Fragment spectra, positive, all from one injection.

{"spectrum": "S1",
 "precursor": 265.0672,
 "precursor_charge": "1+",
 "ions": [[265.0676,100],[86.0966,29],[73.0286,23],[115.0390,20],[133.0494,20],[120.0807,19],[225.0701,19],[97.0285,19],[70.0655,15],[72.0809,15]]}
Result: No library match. Formula candidates: C8H13N2O8+ 0.12; C9H17N2O3S2+ 0.12. Small ions: 115.0390 C5H7O3+, 97.0285 C5H5O2+, 73.0286 C3H5O2+. Elutes at 84 s.

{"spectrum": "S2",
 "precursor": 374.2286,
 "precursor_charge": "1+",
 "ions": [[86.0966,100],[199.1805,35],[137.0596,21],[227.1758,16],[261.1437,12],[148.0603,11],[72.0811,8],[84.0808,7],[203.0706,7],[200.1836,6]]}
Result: Tentatively Ile-Ile-Glu, CCC(C)C(N)C(=O)NC(C(=O)NC(CCC(=O)O)C(=O)O)C(C)CC or a related isomer (C17H31N3O6, [M+H]+). (p = 0.51). Elutes at 87 s.
Peaks:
72.0811 C4H10N+
84.0808 C5H10N+
86.0966 C5H12N+
137.0596 C8H9O2+
148.0603 C5H10NO4+
199.1805 C11H23N2O+
203.0706 C12H11O3+
227.1758 C12H23N2O2+
261.1437 C11H21N2O5+
Chance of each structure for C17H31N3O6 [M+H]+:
Ile-Ile-Glu, CCC(C)C(N)C(=O)NC(C(=O)NC(CCC(=O)O)C(=O)O)C(C)CC (16%)
Leu-Leu-Glu, CC(C)CC(N)C(=O)NC(CC(C)C)C(=O)NC(CCC(=O)O)C(=O)O (10%)
Ile-Leu-Glu, CCC(C)C(N)C(=O)NC(CC(C)C)C(=O)NC(CCC(=O)O)C(=O)O (7%)
Leu-Ile-Glu, CCC(C)C(NC(=O)C(N)CC(C)C)C(=O)NC(CCC(=O)O)C(=O)O (5%)
not listed (62%)

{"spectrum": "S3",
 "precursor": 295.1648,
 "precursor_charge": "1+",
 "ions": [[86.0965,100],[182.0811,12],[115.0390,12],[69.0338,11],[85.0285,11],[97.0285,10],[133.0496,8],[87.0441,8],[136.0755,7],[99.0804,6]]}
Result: Tentatively H-Leu-Tyr-OH, CC(C)CC(N)C(=O)NC(Cc1ccc(O)cc1)C(=O)O or a related isomer (C15H22N2O4, [M+H]+). Class: Carboxylic acids and derivatives. (p = 0.60). Elutes at 79 s.
Peaks:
69.0338 C4H5O+
85.0285 C4H5O2+
86.0965 C5H12N+
87.0441 C4H7O2+
97.0285 C5H5O2+
99.0804 C6H11O+
115.0390 C5H7O3+
133.0496 C5H9O4+
136.0755 C8H10NO+
182.0811 C9H12NO3+
Chance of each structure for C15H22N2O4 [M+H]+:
H-Leu-Tyr-OH, CC(C)CC(N)C(=O)NC(Cc1ccc(O)cc1)C(=O)O (60%)
Ile-Tyr, CCC(C)C(N)C(=O)NC(Cc1ccc(O)cc1)C(=O)O (11%)
not listed (29%)

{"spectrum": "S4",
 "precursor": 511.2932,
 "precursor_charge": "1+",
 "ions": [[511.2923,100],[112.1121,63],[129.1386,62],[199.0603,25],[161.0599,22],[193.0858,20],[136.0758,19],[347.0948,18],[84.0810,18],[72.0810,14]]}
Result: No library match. Formula candidates: C25H43N4O5S+ 0.28; C28H39N4O5+ 0.10. Small ions: 136.0758 C8H10NO+, 129.1386 C7H17N2+, 112.1121 C7H14N+, 84.0810 C5H10N+, 72.0810 C4H10N+. Elutes at 93 s.

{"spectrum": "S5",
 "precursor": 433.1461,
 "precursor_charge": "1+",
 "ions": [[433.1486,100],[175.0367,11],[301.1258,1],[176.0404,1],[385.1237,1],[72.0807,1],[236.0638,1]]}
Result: Tentatively COc1cc(C(O)C(CO)Oc2ccc(C(O)C(O)CO)cc2OC)ccc1O or a related isomer (C20H26O9, [M+Na]+). This ion alone may not settle the call. (p = 0.51). Elutes at 74 s.
Peaks:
175.0367 C8H8NaO3+
301.1258 C12H22NaO7+
385.1237 C19H22NaO7+
433.1486 C20H26NaO9+ (precursor)

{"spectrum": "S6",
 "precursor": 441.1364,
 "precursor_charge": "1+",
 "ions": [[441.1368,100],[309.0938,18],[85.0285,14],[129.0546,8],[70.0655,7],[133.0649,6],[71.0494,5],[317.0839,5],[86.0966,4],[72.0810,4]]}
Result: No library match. No formula scored well. Losses from the precursor: C5H8O4 to 309.0938. Small ions: 86.0966 C5H12N+, 85.0285 C4H5O2+, 72.0810 C4H10N+, 71.0494 C4H7O+, 70.0655 C4H8N+. Elutes at 93 s.

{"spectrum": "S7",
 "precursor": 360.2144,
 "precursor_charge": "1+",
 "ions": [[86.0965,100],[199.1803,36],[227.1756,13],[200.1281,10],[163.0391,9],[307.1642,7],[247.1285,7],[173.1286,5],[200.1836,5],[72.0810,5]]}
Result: Tentatively Leu-Leu-Asp, CC(C)CC(N)C(=O)NC(CC(C)C)C(=O)NC(CC(=O)O)C(=O)O or a related isomer (C16H29N3O6, [M+H]+). (p = 0.51). Elutes at 83 s.
Peaks:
72.0810 C4H10N+
86.0965 C5H12N+
163.0391 C9H7O3+
173.1286 C8H17N2O2+
199.1803 C11H23N2O+
200.1281 C10H18NO3+
227.1756 C12H23N2O2+
247.1285 C10H19N2O5+
307.1642 C16H23N2O4+
Chance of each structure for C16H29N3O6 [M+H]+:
Leu-Leu-Asp, CC(C)CC(N)C(=O)NC(CC(C)C)C(=O)NC(CC(=O)O)C(=O)O (30%)
Leu-Ile-Asp, CCC(C)C(NC(=O)C(N)CC(C)C)C(=O)NC(CC(=O)O)C(=O)O (7%)
Ile-Leu-Asp, CCC(C)C(N)C(=O)NC(CC(C)C)C(=O)NC(CC(=O)O)C(=O)O (5%)
Ile-Ile-Asp, CCC(C)C(N)C(=O)NC(C(=O)NC(CC(=O)O)C(=O)O)C(C)CC (5%)
not listed (53%)

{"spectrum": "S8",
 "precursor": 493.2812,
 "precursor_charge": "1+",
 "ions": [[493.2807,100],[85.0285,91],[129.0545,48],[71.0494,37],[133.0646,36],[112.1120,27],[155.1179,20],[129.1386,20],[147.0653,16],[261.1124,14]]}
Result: Tentatively O=C1C2c3cc(ccc3OC2c2ccc(O)cc2)C2CC(O)=NCCCN1CCCCNCCCN2 or a related isomer (C28H36N4O4, [M+H]+). This scan alone may not settle the call. (p = 0.51). Elutes at 77 s.
Peaks:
71.0494 C4H7O+
85.0285 C4H5O2+
112.1120 C7H14N+
129.0545 C6H9O3+
129.1386 C7H17N2+
133.0646 C9H9O+
147.0653 C6H11O4+
155.1179 C8H15N2O+
493.2807 C28H37N4O4+ (precursor)
Chance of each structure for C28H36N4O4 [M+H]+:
O=C1C2c3cc(ccc3OC2c2ccc(O)cc2)C2CC(O)=NCCCN1CCCCNCCCN2 (30%)
O=C1CC2NCCCNCCCCN(CCCN1)C(=O)C=Cc1ccc(O)c(c1)Oc1ccc2cc1 (7%)
O=C1CC2NCCCNCCCCN(CCCN1)C(=O)C1c3c(cccc32)OC1c1ccc(O)cc1 (4%)
not listed (59%)

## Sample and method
Sample origin: Mus musculus
Acquired on: Q Exactive
Preparation in this study: Fecal extracts; Kinetex C18 UHPLC, 9 min gradient water/acetonitrile with 0.1% formic acid; Q Exactive positive mode data-dependent MS/MS, MS1 150-1500 m/z.
Material: feces
Method: C18 UHPLC, Q Exactive, positive mode
Strain: C57BL/6N
Study: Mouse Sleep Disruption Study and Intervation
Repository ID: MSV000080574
